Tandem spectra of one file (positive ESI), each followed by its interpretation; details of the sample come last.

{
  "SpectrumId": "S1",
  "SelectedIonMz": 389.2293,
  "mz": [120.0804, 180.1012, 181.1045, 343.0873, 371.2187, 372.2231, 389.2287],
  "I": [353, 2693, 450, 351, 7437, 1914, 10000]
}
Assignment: [M+Na]+ of C21H34O5, probably Arbaprostil, CCCCCC(C)(O)C=CC1C(O)CC(=O)C1CC=CCCCC(=O)O. It comes off at 4.6 min.
Candidates for C21H34O5 [M+Na]+, with the chance of each: Arbaprostil, CCCCCC(C)(O)C=CC1C(O)CC(=O)C1CC=CCCCC(=O)O, p=0.74; other, p=0.26
Peak formulas, by exact mass: 371.2187: C21H32NaO4+ (loss of H2O); 389.2287: precursor

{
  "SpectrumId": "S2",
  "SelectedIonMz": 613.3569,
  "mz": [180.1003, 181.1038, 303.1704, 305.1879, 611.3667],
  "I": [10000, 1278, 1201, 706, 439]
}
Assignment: Ion formula probably C33H49N4O7+. It comes off at 5.4 min.
Peak formulas, by exact mass: 180.1003: C10H14NO2+

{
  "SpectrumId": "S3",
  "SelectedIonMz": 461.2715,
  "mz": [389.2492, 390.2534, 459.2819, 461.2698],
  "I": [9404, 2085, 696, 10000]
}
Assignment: Tentatively CCCCCCOCCOCCOCCOCCOCCOCCOCCC(=O)O or a related isomer (C21H42O9, [M+Na]+). It comes off at 5.4 min.
Candidates for C21H42O9 [M+Na]+, with the chance of each: CCCCCCOCCOCCOCCOCCOCCOCCOCCC(=O)O, p=0.38; CC(O)COC(C)COC(C)COC(C)COC(C)COC(C)COCCC(=O)O, p=0.17; CC(O)COC(C)COC(C)COC(C)COC(C)COC(C)COC(C)C(=O)O (in silico), p=0.03; other, p=0.42

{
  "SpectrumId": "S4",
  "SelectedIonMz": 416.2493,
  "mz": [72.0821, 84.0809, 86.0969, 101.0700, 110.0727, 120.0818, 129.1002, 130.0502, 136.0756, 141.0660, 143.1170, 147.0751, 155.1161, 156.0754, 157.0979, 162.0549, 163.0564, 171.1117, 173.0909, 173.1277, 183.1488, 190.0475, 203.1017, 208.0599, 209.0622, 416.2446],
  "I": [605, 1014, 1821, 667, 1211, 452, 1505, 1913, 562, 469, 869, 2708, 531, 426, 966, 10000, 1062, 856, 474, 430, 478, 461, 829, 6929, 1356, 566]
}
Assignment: C18H34N5O6+; most likely C18H33N5O6 as [M+H]+. No structure assigned. A better scan would help confirm this. It comes off at 3.6 min.
Peak formulas, by exact mass: 72.0821: C4H10N+; 84.0809: C5H10N+; 86.0969: C5H12N+; 101.0700: C4H9N2O+; 120.0818: C8H10N+; 130.0502: C5H8NO3+; 136.0756: C8H10NO+; 141.0660: C6H9N2O2+; 143.1170: C7H15N2O+; 147.0751: C5H11N2O3+; 155.1161: C8H15N2O+; 156.0754: C6H10N3O2+; 157.0979: C7H13N2O2+; 162.0549: C9H8NO2+; 171.1117: C8H15N2O2+; 173.0909: C7H13N2O3+; 173.1277: C8H17N2O2+; 183.1488: C10H19N2O+; 203.1017: C8H15N2O4+; 416.2446: precursor

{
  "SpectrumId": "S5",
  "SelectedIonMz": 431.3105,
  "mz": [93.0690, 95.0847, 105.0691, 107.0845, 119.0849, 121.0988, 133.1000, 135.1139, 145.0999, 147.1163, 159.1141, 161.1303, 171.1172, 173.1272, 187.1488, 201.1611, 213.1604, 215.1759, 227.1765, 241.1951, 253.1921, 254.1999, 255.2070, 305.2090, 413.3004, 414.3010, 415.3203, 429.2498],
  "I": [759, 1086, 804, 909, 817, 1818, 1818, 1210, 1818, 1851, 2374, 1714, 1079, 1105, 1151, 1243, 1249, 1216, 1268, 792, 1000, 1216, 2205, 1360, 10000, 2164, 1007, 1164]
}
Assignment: Likely CC(CCCC(CO)C(=O)O)C1CCC2C3C(O)CC4CC(O)CCC4(C)C3CC(O)C12C or a close isomer (C27H46O6, [M+H-2H2O]+). It comes off at 6.0 min.
Candidates for C27H46O6 [M+H-2H2O]+, with the chance of each: CC(CCCC(CO)C(=O)O)C1CCC2C3C(O)CC4CC(O)CCC4(C)C3CC(O)C12C, p=0.31; CC(CCC(O)C(C)C(=O)O)C1CCC2C3C(O)CC4CC(O)CCC4(C)C3CC(O)C12C, p=0.07; CC(CC(O)CC(C)C1CCC2C3C(O)CC4CC(O)CCC4(C)C3CC(O)C12C)C(=O)O, p=0.04; other, p=0.58
Peak formulas, by exact mass: 93.0690: C7H9+; 95.0847: C7H11+; 105.0691: C8H9+; 107.0845: C8H11+; 119.0849: C9H11+; 121.0988: C9H13+; 133.1000: C10H13+; 145.0999: C11H13+; 147.1163: C11H15+; 161.1303: C12H17+; 171.1172: C13H15+; 187.1488: C14H19+; 201.1611: C15H21+; 213.1604: C16H21+; 215.1759: C16H23+; 227.1765: C17H23+; 241.1951: C18H25+ (loss of C9H18O4); 253.1921: C19H25+ (loss of C8H18O4); 255.2070: C19H27+ (loss of C8H16O4); 305.2090: C19H29O3+ (loss of C8H14O); 413.3004: C27H41O3+ (loss of H2O)

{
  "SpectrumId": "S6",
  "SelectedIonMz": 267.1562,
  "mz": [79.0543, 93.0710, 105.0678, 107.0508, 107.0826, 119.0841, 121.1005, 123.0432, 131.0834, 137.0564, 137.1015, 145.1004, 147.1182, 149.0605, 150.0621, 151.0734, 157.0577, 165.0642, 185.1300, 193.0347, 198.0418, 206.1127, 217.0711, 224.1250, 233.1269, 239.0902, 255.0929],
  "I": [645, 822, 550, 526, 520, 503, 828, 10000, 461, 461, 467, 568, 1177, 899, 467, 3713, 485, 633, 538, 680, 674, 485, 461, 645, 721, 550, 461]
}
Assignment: C15H23O4+; most likely C15H22O4 as [M+H]+. No structure assigned. A better scan would help confirm this. It comes off at 5.4 min.
Peak formulas, by exact mass: 79.0543: C6H7+ (loss of C9H16O4); 93.0710: C7H9+ (loss of C8H14O4); 105.0678: C8H9+ (loss of C7H14O4); 119.0841: C9H11+ (loss of C6H12O4); 121.1005: C9H13+ (loss of C6H10O4); 123.0432: C7H7O2+ (loss of C8H16O2); 131.0834: C10H11+ (loss of C5H12O4); 145.1004: C11H13+ (loss of C4H10O4); 149.0605: C9H9O2+ (loss of C6H14O2); 151.0734: C9H11O2+ (loss of C6H12O2); 185.1300: C14H17+ (loss of CH6O4)

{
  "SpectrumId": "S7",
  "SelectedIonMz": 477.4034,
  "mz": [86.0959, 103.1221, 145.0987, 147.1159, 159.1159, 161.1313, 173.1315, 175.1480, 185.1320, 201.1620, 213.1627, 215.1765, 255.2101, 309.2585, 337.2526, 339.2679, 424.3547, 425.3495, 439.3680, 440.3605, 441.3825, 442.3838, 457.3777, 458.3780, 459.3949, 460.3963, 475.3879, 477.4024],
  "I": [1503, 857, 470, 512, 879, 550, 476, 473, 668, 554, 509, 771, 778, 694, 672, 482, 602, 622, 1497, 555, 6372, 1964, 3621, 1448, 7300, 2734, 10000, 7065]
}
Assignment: C29H53N2O3+; most likely C29H52N2O3 as [M+H]+. No structure assigned. It comes off at 5.2 min.

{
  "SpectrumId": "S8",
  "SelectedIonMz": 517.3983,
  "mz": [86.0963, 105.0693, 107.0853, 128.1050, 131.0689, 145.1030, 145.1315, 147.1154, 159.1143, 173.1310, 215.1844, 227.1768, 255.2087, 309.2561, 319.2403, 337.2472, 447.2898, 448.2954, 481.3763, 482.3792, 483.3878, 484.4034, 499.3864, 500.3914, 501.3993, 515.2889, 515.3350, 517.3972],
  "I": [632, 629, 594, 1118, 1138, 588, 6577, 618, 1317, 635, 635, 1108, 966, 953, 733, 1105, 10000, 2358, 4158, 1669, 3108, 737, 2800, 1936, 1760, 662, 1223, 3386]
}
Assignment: Ion formula probably C31H53N2O4+. It comes off at 5.7 min.
Peak formulas, by exact mass: 86.0963: C5H12N+; 105.0693: C8H9+; 107.0853: C8H11+; 128.1050: C7H14NO+; 131.0689: C6H11O3+; 145.1315: C7H17N2O+; 147.1154: C11H15+; 159.1143: C12H15+; 173.1310: C13H17+; 255.2087: C19H27+; 309.2561: C23H33+; 319.2403: C19H31N2O2+ (loss of C12H22O2); 337.2472: C19H33N2O3+ (loss of C12H20O); 481.3763: C31H49N2O2+ (loss of 2 H2O); 499.3864: C31H51N2O3+ (loss of H2O); 517.3972: precursor

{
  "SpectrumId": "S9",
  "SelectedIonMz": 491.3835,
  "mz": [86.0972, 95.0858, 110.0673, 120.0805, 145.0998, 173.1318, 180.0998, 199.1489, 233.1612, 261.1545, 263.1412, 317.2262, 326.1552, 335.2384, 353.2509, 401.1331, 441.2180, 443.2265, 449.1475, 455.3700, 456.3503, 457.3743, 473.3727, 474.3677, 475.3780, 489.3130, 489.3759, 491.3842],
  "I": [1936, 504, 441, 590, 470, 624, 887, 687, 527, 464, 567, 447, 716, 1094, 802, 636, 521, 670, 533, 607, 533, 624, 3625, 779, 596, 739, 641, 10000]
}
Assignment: Candidate ion formulas, none certain: C29H51N2O4+ (54% of fragment height). Top candidate: [M+H]+ of C29H50N2O4. Under C29H51N2O4+: peaks explained: 473.3727 C29H49N2O3+, 456.3503 C29H46NO3+, 263.1412 C19H19O+, 199.1489 C15H19+, 180.0998 C10H14NO2+, 173.1318 C13H17+, 145.0998 C11H13+, 120.0805 C8H10N+, 95.0858 C7H11+, 86.0972 C5H12N+. Mass differences fit H2O to 473.3727, H2O + NH3 to 456.3503. It comes off at 5.0 min.

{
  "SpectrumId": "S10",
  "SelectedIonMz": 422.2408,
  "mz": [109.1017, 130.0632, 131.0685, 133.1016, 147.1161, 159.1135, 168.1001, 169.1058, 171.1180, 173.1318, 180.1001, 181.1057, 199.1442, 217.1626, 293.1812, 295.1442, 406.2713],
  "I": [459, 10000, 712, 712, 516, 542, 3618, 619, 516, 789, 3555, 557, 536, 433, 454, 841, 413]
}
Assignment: C25H32N3O3+; most likely C25H31N3O3 as [M+H]+. No structure assigned. It comes off at 5.8 min.
Peak formulas, by exact mass: 109.1017: C8H13+; 130.0632: C9H8N+; 133.1016: C10H13+; 147.1161: C11H15+; 159.1135: C7H15N2O2+; 168.1001: C9H14NO2+; 171.1180: C13H15+; 173.1318: C13H17+; 180.1001: C10H14NO2+; 199.1442: C10H19N2O2+; 293.1812: C16H25N2O3+ (loss of C9H7N)

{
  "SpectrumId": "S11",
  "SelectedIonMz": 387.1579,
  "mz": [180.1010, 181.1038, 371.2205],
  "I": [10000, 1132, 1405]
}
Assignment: Candidate ion formulas, none certain: C17H27N2O6S+ (82% of fragment height). It comes off at 4.5 min.

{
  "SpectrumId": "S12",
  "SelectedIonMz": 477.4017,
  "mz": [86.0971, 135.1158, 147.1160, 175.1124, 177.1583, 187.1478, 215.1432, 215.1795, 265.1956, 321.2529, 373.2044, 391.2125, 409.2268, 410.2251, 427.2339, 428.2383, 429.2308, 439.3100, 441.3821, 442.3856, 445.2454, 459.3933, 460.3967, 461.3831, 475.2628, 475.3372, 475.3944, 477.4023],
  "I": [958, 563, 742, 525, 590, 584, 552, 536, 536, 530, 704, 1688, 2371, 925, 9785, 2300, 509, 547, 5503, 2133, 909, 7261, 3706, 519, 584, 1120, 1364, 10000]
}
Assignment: Ion formula probably C29H53N2O3+. It comes off at 5.5 min.

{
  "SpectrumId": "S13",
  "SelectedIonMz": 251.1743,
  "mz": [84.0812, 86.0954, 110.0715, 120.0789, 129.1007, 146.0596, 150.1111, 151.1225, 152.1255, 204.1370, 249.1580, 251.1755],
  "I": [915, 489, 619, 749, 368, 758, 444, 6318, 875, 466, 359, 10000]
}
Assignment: Candidate ion formulas, none certain: C14H23N2O2+ (76% of fragment height). Top candidate: [M+H]+ of C14H22N2O2. Under C14H23N2O2+: peaks explained: 204.1370 C13H18NO+, 151.1225 C9H15N2+, 129.1007 C6H13N2O+, 120.0789 C8H10N+, 86.0954 C5H12N+, 84.0812 C5H10N+. It comes off at 3.7 min.

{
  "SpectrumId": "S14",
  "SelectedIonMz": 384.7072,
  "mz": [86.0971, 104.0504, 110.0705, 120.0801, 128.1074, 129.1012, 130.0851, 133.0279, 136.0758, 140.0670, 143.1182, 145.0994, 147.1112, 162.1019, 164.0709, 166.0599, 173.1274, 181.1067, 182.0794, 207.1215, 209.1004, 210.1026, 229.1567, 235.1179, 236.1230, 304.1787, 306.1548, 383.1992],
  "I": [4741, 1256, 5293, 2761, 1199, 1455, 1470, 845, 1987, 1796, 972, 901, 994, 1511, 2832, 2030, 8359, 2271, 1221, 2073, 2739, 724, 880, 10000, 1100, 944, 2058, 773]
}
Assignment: By mass alone: 86.0971 C5H12N+. Possible markers: 86.0971 (leucine or isoleucine immonium). It comes off at 4.1 min.

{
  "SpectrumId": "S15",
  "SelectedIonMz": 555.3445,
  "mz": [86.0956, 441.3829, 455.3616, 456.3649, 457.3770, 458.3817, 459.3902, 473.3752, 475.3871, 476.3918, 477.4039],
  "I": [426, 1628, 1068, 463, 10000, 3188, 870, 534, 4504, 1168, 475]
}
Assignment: Ion formula probably C29H51N2O6S+. It comes off at 5.1 min.
Peak formulas, by exact mass: 86.0956: C5H12N+; 457.3770: C29H49N2O2+ (loss of H2O4S); 459.3902: C29H51N2O2+ (loss of O4S); 473.3752: C29H49N2O3+ (loss of H2O3S); 475.3871: C29H51N2O3+ (loss of SO3)

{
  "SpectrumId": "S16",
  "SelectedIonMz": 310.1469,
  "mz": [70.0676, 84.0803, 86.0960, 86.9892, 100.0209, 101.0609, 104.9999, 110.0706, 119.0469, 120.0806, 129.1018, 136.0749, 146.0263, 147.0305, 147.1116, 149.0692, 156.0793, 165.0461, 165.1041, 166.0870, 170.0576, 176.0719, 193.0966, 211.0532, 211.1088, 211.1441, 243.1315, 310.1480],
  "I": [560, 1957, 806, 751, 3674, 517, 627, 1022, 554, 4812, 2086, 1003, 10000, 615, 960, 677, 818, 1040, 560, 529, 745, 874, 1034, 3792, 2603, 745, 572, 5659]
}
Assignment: Ion formula probably C16H24NO3S+. A better scan would help confirm this. It comes off at 3.7 min.
Candidates for C16H23NO3S [M+H]+, with the chance of each: CCC(C)(C)c1ccc(OCC2NC(C(=O)O)CS2)cc1, p=0.21; Cc1ccc(C(C)(C)C)c(OCC2NC(C(=O)O)CS2)c1, p=0.04; other, p=0.75
Peak formulas, by exact mass: 84.0803: C5H10N+; 86.0960: C5H12N+; 86.9892: C3H3OS+; 100.0209: C4H6NS+; 101.0609: C5H9O2+; 104.9999: C3H5O2S+; 119.0469: C8H7O+ (loss of C8H17NO2S); 120.0806: C8H10N+ (loss of C8H14O3S); 136.0749: C8H10NO+ (loss of C8H14O2S); 146.0263: C5H8NO2S+ (loss of C11H16O); 156.0793: C11H10N+ (loss of C5H14O3S); 170.0576: C11H8NO+ (loss of C5H16O2S); 176.0719: C7H14NO2S+ (loss of C9H10O); 211.1088: C15H15O+ (loss of CH9NO2S); 310.1480: precursor

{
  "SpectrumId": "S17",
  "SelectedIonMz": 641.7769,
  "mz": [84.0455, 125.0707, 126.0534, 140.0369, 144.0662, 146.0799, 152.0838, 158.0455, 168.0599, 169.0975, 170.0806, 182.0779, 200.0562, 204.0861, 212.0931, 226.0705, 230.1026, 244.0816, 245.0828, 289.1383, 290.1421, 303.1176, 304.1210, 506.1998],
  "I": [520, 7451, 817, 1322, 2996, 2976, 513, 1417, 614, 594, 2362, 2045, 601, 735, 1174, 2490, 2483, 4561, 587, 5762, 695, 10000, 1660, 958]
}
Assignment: By mass alone: 146.0799 C6H12NO3+, 84.0455 C4H6NO+. It comes off at 3.3 min.

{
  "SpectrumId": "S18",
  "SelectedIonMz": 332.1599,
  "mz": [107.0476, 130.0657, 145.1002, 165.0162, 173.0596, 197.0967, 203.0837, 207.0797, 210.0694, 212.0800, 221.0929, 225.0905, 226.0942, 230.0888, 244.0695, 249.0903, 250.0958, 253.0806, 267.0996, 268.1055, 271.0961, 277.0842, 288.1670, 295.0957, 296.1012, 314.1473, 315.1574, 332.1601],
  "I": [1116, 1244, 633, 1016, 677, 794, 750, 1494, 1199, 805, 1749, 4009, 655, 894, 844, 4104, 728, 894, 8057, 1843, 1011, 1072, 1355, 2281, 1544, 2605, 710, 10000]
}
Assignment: Candidate ion formulas, none certain: C17H22N3O4+ (81% of fragment height). Top candidate: [M+H]+ of C17H21N3O4. Under C17H22N3O4+: assigned ions: 314.1473 C17H20N3O3+, 288.1670 C16H22N3O2+, 271.0961 C16H15O4+, 244.0695 C12H10N3O3+, 230.0888 C12H12N3O2+, 225.0905 C15H13O2+, 212.0800 C12H10N3O+, 207.0797 C15H11O+, 203.0837 C16H11+, 197.0967 C14H13O+, 173.0596 C11H9O2+, 145.1002 C11H13+, 130.0657 C9H8N+, 107.0476 C7H7O+. Mass differences fit H2O to 314.1473. It comes off at 4.6 min.

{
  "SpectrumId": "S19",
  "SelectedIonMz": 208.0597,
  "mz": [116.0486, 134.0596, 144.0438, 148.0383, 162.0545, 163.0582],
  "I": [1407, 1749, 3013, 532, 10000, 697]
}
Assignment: Ion formula C10H10NO4+; adduct and structure open. Likely class: Indoles and derivatives. A better scan would help confirm this. It comes off at 3.6 min.
Peak formulas, by exact mass: 116.0486: C8H6N+ (loss of C2H4O4); 134.0596: C8H8NO+ (loss of C2H2O3); 144.0438: C9H6NO+ (loss of CH2O2 + H2O); 148.0383: C8H6NO2+ (loss of C2H4O2); 162.0545: C9H8NO2+ (loss of CH2O2)

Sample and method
Species: Rattus norvegicus
Mass spectrometer: impact
Preparation in this study: Cecal contents weighed and extracted with added solvent in deep-well plate; C18 reversed-phase UHPLC, Bruker maXis Impact, positive mode LC-MS/MS.
Material: cecal content
Method: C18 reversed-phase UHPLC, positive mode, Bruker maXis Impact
Keywords: GNPS, Metabolomics
MassIVE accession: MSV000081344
